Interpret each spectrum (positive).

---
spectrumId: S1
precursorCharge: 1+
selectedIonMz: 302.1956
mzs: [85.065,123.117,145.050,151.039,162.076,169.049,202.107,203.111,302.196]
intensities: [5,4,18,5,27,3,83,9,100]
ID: Likely CC1(C)CC(O)CC(C)(C)N1CCOC(=O)CCC(=O)O (C15H27NO5, [M+H]+). Confidence 0.73. Observed at 0.5 min.
Candidates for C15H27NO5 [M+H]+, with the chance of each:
0.73 CC1(C)CC(O)CC(C)(C)N1CCOC(=O)CCC(=O)O
0.27 something else
Peak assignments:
302.196: precursor
202.107: C9H16NO4+ loss of C6H12O
162.076: C6H12NO4+ loss of C9H16O
151.039: C8H7O3+ loss of C7H21NO2
145.050: C6H9O4+ (piece *CCOC(=O)CCC(=O)O)
123.117: C9H15+ loss of C6H13NO5
85.065: C5H9O+

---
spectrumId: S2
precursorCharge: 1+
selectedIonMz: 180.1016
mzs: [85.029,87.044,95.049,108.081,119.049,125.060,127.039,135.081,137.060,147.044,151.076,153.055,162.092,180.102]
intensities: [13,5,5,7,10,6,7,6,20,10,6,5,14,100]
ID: Mass differences fit H2O to 162.092, CH3NO to 135.081. Formula candidates: C10H14NO2+ 0.90. The first would be C10H13NO2 as [M+H]+. Assuming C10H14NO2+: fragments: 162.092 C10H12NO+, 151.076 C9H11O2+, 137.060 C8H9O2+, 135.081 C9H11O+, 125.060 C7H9O2+, 119.049 C8H7O+, 108.081 C7H10N+, 95.049 C6H7O+, 87.044 C4H7O2+, 85.029 C4H5O2+. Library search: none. Observed at 0.4 min.

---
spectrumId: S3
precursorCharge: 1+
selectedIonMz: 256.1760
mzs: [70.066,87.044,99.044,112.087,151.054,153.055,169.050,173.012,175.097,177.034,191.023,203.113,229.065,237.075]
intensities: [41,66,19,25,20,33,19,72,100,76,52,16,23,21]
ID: The ion is C10H26NO6+. A better scan would help confirm this. Observed at 0.5 min.

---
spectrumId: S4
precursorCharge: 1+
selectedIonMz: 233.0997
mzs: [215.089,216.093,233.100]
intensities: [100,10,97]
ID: Best ion formula, uncertain: C8H18NaO6+. Confidence 0.56. Observed at 0.5 min.
Peak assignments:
233.100: precursor
215.089: C8H16NaO5+ loss of H2O

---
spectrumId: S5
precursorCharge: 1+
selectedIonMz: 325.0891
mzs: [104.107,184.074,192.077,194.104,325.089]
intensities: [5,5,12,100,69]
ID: Best ion formula, uncertain: C13H18NaO8+. Much of the strong signal is not assigned to this ion. Observed at 0.5 min.

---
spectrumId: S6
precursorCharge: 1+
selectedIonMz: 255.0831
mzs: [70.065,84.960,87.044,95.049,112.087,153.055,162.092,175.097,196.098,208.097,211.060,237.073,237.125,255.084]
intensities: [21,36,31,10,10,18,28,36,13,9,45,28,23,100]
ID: Mass differences fit H2O to 237.073. Low-mass fragments fit 87.044 C4H7O2+. No formula scored well. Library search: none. Observed at 0.5 min.

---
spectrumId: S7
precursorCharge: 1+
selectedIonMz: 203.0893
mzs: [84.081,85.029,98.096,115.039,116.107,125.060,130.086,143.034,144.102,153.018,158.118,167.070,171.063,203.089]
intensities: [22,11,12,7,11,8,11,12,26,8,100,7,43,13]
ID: Mass differences fit CH4O to 171.063. Low-mass fragments fit 98.096 C6H12N+, 84.081 C5H10N+. No formula scored well. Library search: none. Observed at 0.5 min.

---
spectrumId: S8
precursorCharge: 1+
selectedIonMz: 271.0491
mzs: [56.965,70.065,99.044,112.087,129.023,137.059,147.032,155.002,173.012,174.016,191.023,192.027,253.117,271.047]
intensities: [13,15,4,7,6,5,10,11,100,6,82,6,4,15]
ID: Likely metal adduct ion. Confidence 0.67. Observed at 0.5 min.

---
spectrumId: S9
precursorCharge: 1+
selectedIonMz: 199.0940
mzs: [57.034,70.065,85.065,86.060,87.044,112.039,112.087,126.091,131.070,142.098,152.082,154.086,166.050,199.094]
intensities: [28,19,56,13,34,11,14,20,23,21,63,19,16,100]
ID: Low-mass fragments fit 87.044 C4H7O2+, 70.065 C4H8N+, 57.034 C3H5O+. No formula scored well. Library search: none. Observed at 0.5 min.

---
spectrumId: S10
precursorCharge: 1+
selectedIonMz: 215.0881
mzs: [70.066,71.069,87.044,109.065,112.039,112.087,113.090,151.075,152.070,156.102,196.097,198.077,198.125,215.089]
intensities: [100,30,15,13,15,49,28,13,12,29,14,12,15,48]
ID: Low-mass fragments fit 87.044 C4H7O2+. No formula scored well. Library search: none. Observed at 0.4 min.

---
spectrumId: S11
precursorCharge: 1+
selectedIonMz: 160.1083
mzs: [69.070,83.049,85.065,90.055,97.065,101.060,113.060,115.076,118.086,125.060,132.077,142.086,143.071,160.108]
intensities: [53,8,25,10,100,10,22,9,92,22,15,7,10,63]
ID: Ion C6H14N3O2+, likely [M+H]+ of C6H13N3O2; structure open. Confidence 0.91. Observed at 0.4 min.
Peak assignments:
160.108: precursor
132.077: C4H10N3O2+ loss of C2H4
118.086: C5H12NO2+ loss of CH2N2
101.060: C5H9O2+ loss of CH5N3
90.055: C3H8NO2+ loss of C3H6N2
85.065: C5H9O+ loss of CH5N3O
83.049: C5H7O+ loss of CH7N3O
69.070: C5H9+ loss of CH5N3O2

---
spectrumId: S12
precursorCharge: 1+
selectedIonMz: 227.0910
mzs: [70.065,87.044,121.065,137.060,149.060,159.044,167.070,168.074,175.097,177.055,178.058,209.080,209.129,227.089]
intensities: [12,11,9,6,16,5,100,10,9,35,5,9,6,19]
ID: Mass differences fit C2H4O2 to 167.070. Low-mass fragments fit 87.044 C4H7O2+, 70.065 C4H8N+. No formula scored well. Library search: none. Observed at 0.5 min.

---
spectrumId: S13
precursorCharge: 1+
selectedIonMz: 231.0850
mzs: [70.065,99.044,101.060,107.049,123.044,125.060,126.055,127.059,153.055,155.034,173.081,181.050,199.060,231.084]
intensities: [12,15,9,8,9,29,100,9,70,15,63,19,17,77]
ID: Low-mass fragments fit 70.065 C4H8N+. No formula scored well. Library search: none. Observed at 0.5 min.

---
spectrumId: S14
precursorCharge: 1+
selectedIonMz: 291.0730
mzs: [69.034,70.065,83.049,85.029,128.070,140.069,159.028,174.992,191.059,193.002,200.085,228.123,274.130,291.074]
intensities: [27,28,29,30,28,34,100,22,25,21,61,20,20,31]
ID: Low-mass fragments fit 85.029 C4H5O2+, 70.065 C4H8N+, 69.034 C4H5O+. No formula scored well. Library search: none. Observed at 0.4 min.

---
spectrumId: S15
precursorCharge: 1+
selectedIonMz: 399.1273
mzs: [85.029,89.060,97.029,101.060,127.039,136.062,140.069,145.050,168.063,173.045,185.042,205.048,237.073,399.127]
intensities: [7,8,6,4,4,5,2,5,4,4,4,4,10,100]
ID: Mass differences fit C6H10O5 to 237.073. Low-mass fragments fit 127.039 C6H7O3+, 101.060 C5H9O2+, 89.060 C4H9O2+, 85.029 C4H5O2+. No formula scored well. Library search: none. Observed at 0.4 min.

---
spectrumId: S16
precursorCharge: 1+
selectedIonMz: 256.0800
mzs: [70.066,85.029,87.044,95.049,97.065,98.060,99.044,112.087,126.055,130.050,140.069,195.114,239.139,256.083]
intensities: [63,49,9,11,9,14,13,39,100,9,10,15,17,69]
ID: Tentatively Diroximel, COC(=O)C=CC(=O)OCCN1C(=O)CCC1=O or a related isomer (C11H13NO6, [M+H]+). Confidence 0.57. Observed at 0.4 min.
Candidates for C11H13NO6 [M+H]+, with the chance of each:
0.16 Diroximel, COC(=O)C=CC(=O)OCCN1C(=O)CCC1=O
0.84 something else
Peak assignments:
256.083: precursor
130.050: C5H8NO3+ loss of C6H6O3
126.055: C6H8NO2+ loss of C5H6O4
99.044: C5H7O2+ loss of C6H7NO4
98.060: C5H8NO+ loss of C6H6O5
97.065: C6H9O+ loss of C5H5NO5
95.049: C6H7O+ loss of C5H7NO5
87.044: C4H7O2+ loss of C7H7NO4
85.029: C4H5O2+ loss of C7H9NO4
70.066: C4H8N+ loss of C7H6O6

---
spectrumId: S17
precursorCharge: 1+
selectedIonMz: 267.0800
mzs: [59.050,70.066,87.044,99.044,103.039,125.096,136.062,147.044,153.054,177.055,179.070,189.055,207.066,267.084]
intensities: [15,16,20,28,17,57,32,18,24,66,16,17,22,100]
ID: Low-mass fragments fit 103.039 C4H7O3+, 87.044 C4H7O2+, 70.066 C4H8N+, 59.050 C3H7O+. No formula scored well. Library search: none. Observed at 0.5 min.

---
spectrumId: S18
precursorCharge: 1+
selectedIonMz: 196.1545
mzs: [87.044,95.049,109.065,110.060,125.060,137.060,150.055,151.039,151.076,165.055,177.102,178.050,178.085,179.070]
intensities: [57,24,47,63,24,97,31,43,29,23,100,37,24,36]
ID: The ion is C8H22NO4+. A better scan would help confirm this. Much of the strong signal is not assigned to this ion. Observed at 0.4 min.

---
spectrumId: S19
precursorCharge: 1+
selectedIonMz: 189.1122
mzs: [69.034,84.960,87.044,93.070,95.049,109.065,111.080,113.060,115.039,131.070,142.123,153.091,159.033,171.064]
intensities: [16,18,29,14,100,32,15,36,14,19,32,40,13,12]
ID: Ion C9H17O4+, likely [M+H]+ of C9H16O4; structure open. Confidence 0.80. Observed at 0.5 min.
Peak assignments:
153.091: C9H13O2+ loss of 2 H2O
131.070: C6H11O3+ loss of C3H6O
115.039: C5H7O3+ loss of C4H10O
113.060: C6H9O2+ loss of C3H8O2
111.080: C7H11O+ loss of C2H6O3
109.065: C7H9O+ loss of C2H8O3
95.049: C6H7O+ loss of C3H10O3
93.070: C7H9+ loss of C2H8O4
87.044: C4H7O2+ loss of C5H10O2
69.034: C4H5O+ loss of C5H12O3

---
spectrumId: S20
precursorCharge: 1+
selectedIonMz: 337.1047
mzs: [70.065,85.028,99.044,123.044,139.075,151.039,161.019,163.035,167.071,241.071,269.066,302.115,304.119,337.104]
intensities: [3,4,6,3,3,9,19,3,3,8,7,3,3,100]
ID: Low-mass fragments fit 85.028 C4H5O2+, 70.065 C4H8N+. No formula scored well. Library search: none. Observed at 0.5 min.

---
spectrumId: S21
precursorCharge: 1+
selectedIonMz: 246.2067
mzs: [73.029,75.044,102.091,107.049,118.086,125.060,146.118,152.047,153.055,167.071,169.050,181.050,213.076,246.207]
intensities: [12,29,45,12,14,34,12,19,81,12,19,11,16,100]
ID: Best ion formula, uncertain: C13H28NO3+. Observed at 0.4 min.

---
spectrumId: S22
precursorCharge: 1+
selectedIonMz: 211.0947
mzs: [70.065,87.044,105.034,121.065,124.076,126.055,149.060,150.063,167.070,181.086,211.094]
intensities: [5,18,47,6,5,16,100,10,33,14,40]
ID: The ion is C9H16NaO4+. This ion alone may not settle the call. Observed at 0.5 min.

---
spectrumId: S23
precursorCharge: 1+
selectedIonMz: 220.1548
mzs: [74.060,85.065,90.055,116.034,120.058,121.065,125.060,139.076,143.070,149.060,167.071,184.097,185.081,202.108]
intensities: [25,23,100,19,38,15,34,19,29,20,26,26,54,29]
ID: Ion C10H22NO4+, likely [M+H]+ of C10H21NO4; structure open. A better scan would help confirm this. Confidence 0.75. Observed at 0.5 min.
Peak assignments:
143.070: C7H11O3+ loss of C3H11NO
139.076: C8H11O2+ loss of C2H11NO2
125.060: C7H9O2+ loss of C3H13NO2
121.065: C8H9O+ loss of C2H13NO3
120.058: C8H8O+•
116.034: C4H6NO3+ loss of C6H16O
90.055: C3H8NO2+ loss of C7H14O2
85.065: C5H9O+ loss of C5H13NO3
74.060: C3H8NO+ loss of C7H14O3

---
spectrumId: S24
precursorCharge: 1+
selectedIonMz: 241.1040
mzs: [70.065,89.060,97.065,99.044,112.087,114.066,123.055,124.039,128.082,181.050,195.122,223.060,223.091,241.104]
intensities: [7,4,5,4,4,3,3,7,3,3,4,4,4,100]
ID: Low-mass fragments fit 89.060 C4H9O2+. No formula scored well. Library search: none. Observed at 0.5 min.

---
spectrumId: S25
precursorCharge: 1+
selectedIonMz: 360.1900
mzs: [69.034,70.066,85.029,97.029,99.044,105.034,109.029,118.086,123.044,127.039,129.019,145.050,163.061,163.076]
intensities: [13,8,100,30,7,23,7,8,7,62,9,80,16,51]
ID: Low-mass fragments fit 123.044 C7H7O2+, 118.086 C5H12NO2+, 85.029 C4H5O2+, 70.066 C4H8N+, 69.034 C4H5O+. No formula scored well. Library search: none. Observed at 0.4 min.

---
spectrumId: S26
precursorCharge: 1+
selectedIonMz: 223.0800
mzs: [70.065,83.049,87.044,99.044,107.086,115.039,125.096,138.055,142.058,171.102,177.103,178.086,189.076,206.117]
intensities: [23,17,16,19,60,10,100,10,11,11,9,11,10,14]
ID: Low-mass fragments fit 115.039 C5H7O3+, 107.086 C8H11+, 87.044 C4H7O2+, 83.049 C5H7O+, 70.065 C4H8N+. No formula scored well. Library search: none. Observed at 0.5 min.

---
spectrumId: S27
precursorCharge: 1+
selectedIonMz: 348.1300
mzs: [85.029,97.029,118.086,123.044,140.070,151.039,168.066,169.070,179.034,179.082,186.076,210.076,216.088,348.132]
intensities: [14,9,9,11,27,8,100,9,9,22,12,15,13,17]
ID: Ion C14H22NO9+, likely [M+H]+ of C14H21NO9; structure open. Confidence 0.82. Observed at 0.5 min.
Peak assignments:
348.132: precursor
216.088: C9H14NO5+ loss of C5H8O4
210.076: C10H12NO4+ loss of C4H10O5
186.076: C8H12NO4+ loss of C6H10O5
179.034: C9H7O4+ loss of C5H15NO5
168.066: C8H10NO3+ loss of C6H12O6
151.039: C8H7O3+ loss of C6H15NO6
140.070: C7H10NO2+
123.044: C7H7O2+
118.086: C5H12NO2+
97.029: C5H5O2+
85.029: C4H5O2+

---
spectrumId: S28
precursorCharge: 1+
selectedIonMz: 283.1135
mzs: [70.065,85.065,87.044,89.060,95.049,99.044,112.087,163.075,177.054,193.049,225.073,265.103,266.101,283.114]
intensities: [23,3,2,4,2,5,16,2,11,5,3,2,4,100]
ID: Low-mass fragments fit 89.060 C4H9O2+, 87.044 C4H7O2+, 70.065 C4H8N+. No formula scored well. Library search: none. Observed at 0.5 min.

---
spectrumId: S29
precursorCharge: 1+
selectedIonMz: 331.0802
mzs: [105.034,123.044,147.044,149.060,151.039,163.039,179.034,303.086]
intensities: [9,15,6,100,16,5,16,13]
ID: Mass differences fit CO to 303.086. Formula candidates: C17H15O7+ 0.38. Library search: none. Observed at 0.5 min.

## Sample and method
Sample origin: Homo sapiens
Mass spectrometer: Q Exactive
Method: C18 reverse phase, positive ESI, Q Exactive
Time: day 2
Material: oral cavity swab
Extract: ethanol-water (9:1)
MassIVE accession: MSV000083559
